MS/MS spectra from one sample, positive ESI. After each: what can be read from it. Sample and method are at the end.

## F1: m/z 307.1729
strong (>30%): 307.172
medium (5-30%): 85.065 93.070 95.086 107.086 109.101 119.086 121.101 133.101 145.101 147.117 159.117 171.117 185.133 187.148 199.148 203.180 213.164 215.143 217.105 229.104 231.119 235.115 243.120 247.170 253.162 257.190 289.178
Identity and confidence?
Ion formula probably C18H27O2S+. RT 505 s.
Chance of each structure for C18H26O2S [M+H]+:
0.18 CC12CCC3C(CCC4=CC(=O)CCC43S)C1CCC2O
0.82 something else
Fragment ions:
85.065 C5H9O+
93.070 C7H9+
95.086 C7H11+
107.086 C8H11+
109.101 C8H13+
119.086 C9H11+
121.101 C9H13+
133.101 C10H13+
145.101 C11H13+
147.117 C11H15+
159.117 C12H15+
171.117 C13H15+
185.133 C14H17+
187.148 C14H19+
199.148 C15H19+
203.180 C15H23+
213.164 C16H21+ (loss of C2H6O2S)
215.143 C15H19O+ (loss of C3H8OS)
217.105 C14H17S+ (loss of C4H10O2)
229.104 C15H17S+ (loss of C3H10O2)
235.115 C14H19OS+ (loss of C4H8O)
243.120 C16H19S+ (loss of C2H8O2)
247.170 C16H23O2+ (loss of C2H4S)
253.162 C15H25OS+ (loss of C3H2O)
257.190 C18H25O+ (loss of H2OS)
307.172 C18H27O2S+ (precursor)

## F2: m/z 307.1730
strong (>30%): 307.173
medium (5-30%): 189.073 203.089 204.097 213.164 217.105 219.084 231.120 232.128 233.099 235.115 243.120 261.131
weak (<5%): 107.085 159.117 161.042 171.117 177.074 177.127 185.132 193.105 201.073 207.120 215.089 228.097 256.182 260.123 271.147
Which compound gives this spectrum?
Neutral losses: C2H6O to 261.131. Formula candidates: C18H27O2S+ 0.83. Under C18H27O2S+: main product ions: 261.131 C16H21OS+, 243.120 C16H19S+, 235.115 C14H19OS+, 233.099 C14H17OS+, 231.120 C15H19S+, 219.084 C13H15OS+, 217.105 C14H17S+, 213.164 C16H21+, 207.120 C13H19S+, 203.089 C13H15S+, 193.105 C12H17S+, 189.073 C12H13S+, 185.132 C14H17+, 177.127 C12H17O+, 177.074 C11H13S+, 171.117 C13H15+, 161.042 C10H9S+, 159.117 C12H15+, 107.085 C8H11+. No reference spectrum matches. RT 499 s.

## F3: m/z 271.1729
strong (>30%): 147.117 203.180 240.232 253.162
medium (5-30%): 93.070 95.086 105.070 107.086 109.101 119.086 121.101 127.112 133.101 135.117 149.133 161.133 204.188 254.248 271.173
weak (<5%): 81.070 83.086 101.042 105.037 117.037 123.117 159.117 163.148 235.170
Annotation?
Likely formula C15H26O2S ([M+H]+, ion C15H27O2S+). A better scan would help confirm this. RT 499 s.
Fragment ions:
81.070 C6H9+
93.070 C7H9+
95.086 C7H11+
101.042 C5H9S+
105.037 C4H9OS+
105.070 C8H9+
107.086 C8H11+
109.101 C8H13+
119.086 C9H11+
121.101 C9H13+
123.117 C9H15+
127.112 C8H15O+
133.101 C10H13+
135.117 C10H15+
147.117 C11H15+
149.133 C11H17+
161.133 C12H17+
203.180 C15H23+ (loss of H4O2S)
253.162 C15H25OS+ (loss of H2O)
271.173 C15H27O2S+ (precursor)

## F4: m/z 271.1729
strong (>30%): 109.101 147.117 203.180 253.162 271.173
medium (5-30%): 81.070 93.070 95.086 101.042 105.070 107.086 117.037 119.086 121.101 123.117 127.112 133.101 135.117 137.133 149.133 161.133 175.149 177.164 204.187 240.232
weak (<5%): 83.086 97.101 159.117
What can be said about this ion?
Likely formula C15H26O2S ([M+H]+, ion C15H27O2S+). RT 505 s.
Fragment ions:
81.070 C6H9+
83.086 C6H11+
93.070 C7H9+
95.086 C7H11+
101.042 C5H9S+
105.070 C8H9+
107.086 C8H11+
109.101 C8H13+
117.037 C5H9OS+
119.086 C9H11+
121.101 C9H13+
123.117 C9H15+
127.112 C8H15O+
133.101 C10H13+
135.117 C10H15+
137.133 C10H17+
147.117 C11H15+
149.133 C11H17+
161.133 C12H17+
175.149 C13H19+ (loss of C2H8O2S)
177.164 C13H21+ (loss of C2H6O2S)
203.180 C15H23+ (loss of H4O2S)
253.162 C15H25OS+ (loss of H2O)
271.173 C15H27O2S+ (precursor)

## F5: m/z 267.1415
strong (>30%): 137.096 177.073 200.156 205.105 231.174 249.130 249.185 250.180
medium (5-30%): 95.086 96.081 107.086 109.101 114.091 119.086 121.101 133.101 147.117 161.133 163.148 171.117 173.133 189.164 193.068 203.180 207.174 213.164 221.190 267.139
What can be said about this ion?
Likely formula C15H22O2S ([M+H]+, ion C15H23O2S+). RT 496 s.
Fragment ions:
95.086 C7H11+
107.086 C8H11+
109.101 C8H13+
119.086 C9H11+
121.101 C9H13+
133.101 C10H13+
137.096 C9H13O+
147.117 C11H15+
161.133 C12H17+
163.148 C12H19+
171.117 C13H15+ (loss of C2H8O2S)
173.133 C13H17+ (loss of C2H6O2S)
177.073 C11H13S+ (loss of C4H10O2)
189.164 C14H21+ (loss of CH2O2S)
193.068 C11H13OS+ (loss of C4H10O)
200.156 C15H20+•
203.180 C15H23+ (loss of O2S)
205.105 C13H17S+ (loss of C2H6O2)
207.174 C14H23O+ (loss of COS)
249.130 C15H21OS+ (loss of H2O)
267.139 C15H23O2S+ (precursor)

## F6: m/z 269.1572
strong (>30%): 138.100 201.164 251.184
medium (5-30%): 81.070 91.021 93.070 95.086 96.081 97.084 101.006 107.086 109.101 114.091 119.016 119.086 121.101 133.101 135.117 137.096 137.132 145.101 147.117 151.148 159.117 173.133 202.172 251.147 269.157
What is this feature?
Ion formula probably C15H25O2S+. A better scan would help confirm this. RT 495 s.
Fragment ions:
81.070 C6H9+
91.021 C3H7OS+
93.070 C7H9+
95.086 C7H11+
101.006 C4H5OS+
107.086 C8H11+
109.101 C8H13+
119.016 C4H7O2S+
119.086 C9H11+
121.101 C9H13+
133.101 C10H13+
135.117 C10H15+
137.096 C9H13O+
137.132 C10H17+
145.101 C11H13+
147.117 C11H15+
151.148 C11H19+
159.117 C12H15+
173.133 C13H17+ (loss of C2H8O2S)
201.164 C15H21+ (loss of H4O2S)
251.147 C15H23OS+ (loss of H2O)
269.157 C15H25O2S+ (precursor)

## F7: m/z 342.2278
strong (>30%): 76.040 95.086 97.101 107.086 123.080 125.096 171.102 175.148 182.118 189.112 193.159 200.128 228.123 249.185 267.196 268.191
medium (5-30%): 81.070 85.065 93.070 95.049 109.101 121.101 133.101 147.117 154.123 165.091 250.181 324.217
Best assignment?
A weak lead: FA 16:2;O2 amide of glycine, C18H31NO5, [M+H]+. RT 504 s.
Fragment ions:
76.040 C2H6NO2+
81.070 C6H9+
85.065 C5H9O+
93.070 C7H9+
95.049 C6H7O+
95.086 C7H11+
97.101 C7H13+
107.086 C8H11+
109.101 C8H13+
121.101 C9H13+
123.080 C8H11O+
125.096 C8H13O+
133.101 C10H13+
147.117 C11H15+
154.123 C9H16NO+
165.091 C10H13O2+
171.102 C9H15O3+
175.148 C13H19+
182.118 C10H16NO2+
189.112 C9H17O4+
193.159 C13H21O+
200.128 C10H18NO3+
228.123 C11H18NO4+
249.185 C16H25O2+ (loss of C2H7NO3)
250.181 C15H24NO2+ (loss of C3H8O3)
267.196 C16H27O3+ (loss of C2H5NO2)
268.191 C15H26NO3+ (loss of C3H6O2)
324.217 C18H30NO4+ (loss of H2O)

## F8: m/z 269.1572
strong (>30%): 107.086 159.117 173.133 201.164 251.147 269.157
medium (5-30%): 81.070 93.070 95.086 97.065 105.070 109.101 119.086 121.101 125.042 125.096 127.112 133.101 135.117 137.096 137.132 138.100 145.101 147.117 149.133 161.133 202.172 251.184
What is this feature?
Ion formula probably C15H25O2S+. RT 507 s.
Fragment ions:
81.070 C6H9+
93.070 C7H9+
95.086 C7H11+
97.065 C6H9O+
105.070 C8H9+
107.086 C8H11+
109.101 C8H13+
119.086 C9H11+
121.101 C9H13+
125.042 C7H9S+
125.096 C8H13O+
127.112 C8H15O+
133.101 C10H13+
135.117 C10H15+
137.096 C9H13O+
137.132 C10H17+
145.101 C11H13+
147.117 C11H15+
149.133 C11H17+
159.117 C12H15+
161.133 C12H17+
173.133 C13H17+ (loss of C2H8O2S)
201.164 C15H21+ (loss of H4O2S)
202.172 C15H22+•
251.147 C15H23OS+ (loss of H2O)
269.157 C15H25O2S+ (precursor)

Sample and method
Source given for the study: environmental samples
Acquired on: Q Exactive
Preparation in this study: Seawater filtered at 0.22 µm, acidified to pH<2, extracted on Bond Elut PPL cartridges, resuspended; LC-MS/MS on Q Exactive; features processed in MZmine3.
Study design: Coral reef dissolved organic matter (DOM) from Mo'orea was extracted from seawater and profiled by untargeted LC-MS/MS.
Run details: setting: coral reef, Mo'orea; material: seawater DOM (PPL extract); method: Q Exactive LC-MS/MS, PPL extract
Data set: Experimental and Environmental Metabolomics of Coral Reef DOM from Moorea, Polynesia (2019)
